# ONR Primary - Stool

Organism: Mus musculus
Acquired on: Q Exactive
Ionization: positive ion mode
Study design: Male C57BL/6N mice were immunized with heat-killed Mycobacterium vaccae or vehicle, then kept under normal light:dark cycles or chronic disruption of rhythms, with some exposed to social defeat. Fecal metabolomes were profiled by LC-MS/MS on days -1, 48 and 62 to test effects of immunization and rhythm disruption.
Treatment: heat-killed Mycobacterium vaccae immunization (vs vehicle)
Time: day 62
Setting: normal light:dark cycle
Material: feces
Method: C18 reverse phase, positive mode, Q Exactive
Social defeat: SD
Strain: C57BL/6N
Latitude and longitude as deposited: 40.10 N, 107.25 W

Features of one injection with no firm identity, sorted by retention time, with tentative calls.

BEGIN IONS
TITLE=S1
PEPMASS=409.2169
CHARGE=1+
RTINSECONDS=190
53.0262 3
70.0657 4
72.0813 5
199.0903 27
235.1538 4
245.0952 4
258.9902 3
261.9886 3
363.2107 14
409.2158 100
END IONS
Fragments with one fitting formula: 72.0813 C4H10N+, 70.0657 C4H8N+.

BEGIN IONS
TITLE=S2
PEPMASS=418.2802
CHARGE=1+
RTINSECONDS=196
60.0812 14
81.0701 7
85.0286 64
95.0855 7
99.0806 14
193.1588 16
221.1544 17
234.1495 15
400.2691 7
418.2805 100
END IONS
Probably CAR 14:1;O3, C21H39NO7, as [M+H]+. Confidence 0.72.
Annotated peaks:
- 60.0812: C3H10N+
- 81.0701: C6H9+
- 85.0286: C4H5O2+
- 95.0855: C7H11+
- 99.0806: C6H11O+
- 193.1588: C13H21O+
- 221.1544: C14H21O2+
- 400.2691: C21H38NO6+ loss of H2O
- 418.2805: C21H40NO7+ precursor

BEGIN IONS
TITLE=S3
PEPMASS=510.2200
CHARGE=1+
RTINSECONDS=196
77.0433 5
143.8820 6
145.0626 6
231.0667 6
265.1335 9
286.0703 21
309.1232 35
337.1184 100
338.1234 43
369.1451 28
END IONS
Candidate ion formulas, none certain: C25H33N3NaO7+ (score 0.24, explains 84%).

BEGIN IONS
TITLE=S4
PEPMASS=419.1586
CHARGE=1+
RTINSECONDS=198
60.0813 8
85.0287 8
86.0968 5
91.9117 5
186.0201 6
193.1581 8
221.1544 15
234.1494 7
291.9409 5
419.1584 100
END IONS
Best ion formula, uncertain: C22H24N2NaO5+. This ion alone may not settle the call. Confidence 0.52.
Annotated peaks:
- 60.0813: C3H10N+
- 85.0287: C4H5O2+
- 86.0968: C5H12N+
- 221.1544: C14H21O2+
- 234.1494: C14H20NO2+
- 419.1584: C22H24N2NaO5+ precursor

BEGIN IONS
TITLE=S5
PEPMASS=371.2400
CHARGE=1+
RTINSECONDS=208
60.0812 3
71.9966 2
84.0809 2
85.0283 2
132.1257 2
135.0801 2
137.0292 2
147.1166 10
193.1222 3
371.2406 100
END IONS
Fragments with one fitting formula: 147.1166 C11H15+, 85.0283 C4H5O2+, 84.0809 C5H10N+, 60.0812 C3H10N+. Commonly read as 85.0283 (the acylcarnitine marker), 84.0809 (lysine or pipecolate immonium), though other structures fit.

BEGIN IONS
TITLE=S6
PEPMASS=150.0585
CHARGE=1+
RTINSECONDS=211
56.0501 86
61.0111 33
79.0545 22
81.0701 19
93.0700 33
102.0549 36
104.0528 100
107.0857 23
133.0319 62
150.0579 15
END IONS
[M+H]+ of C5H11NO2S, probably Methionine, CSCCC(N)C(=O)O. Likely class: Carboxylic acids and derivatives. Confidence 0.88.
Structure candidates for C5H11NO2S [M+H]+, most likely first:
- Methionine, CSCCC(N)C(=O)O, p=0.88
- something else, p=0.12
Annotated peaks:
- 56.0501: C3H6N+ loss of C2H6O2S
- 61.0111: C2H5S+ loss of C3H7NO2
- 102.0549: C4H8NO2+ loss of CH4S
- 104.0528: C4H10NS+ loss of CH2O2
- 133.0319: C5H9O2S+ loss of NH3
- 150.0579: C5H12NO2S+ precursor

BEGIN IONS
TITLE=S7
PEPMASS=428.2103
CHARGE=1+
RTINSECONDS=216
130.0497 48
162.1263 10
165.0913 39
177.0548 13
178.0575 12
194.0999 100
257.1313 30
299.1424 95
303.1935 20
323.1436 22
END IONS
Fragments with one fitting formula: 130.0497 C5H8NO3+.

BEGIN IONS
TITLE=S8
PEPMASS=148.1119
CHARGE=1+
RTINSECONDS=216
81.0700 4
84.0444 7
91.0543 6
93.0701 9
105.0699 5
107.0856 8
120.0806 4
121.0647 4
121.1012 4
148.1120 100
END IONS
Composition C10H14N+; not identified further. A better scan would help confirm this. Confidence 0.90.
Annotated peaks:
- 81.0700: C6H9+ loss of C4H5N
- 91.0543: C7H7+ loss of C3H7N
- 93.0701: C7H9+ loss of C3H5N
- 105.0699: C8H9+ loss of C2H5N
- 107.0856: C8H11+ loss of C2H3N
- 120.0806: C8H10N+ loss of C2H4
- 121.1012: C9H13+ loss of HCN
- 148.1120: C10H14N+ precursor
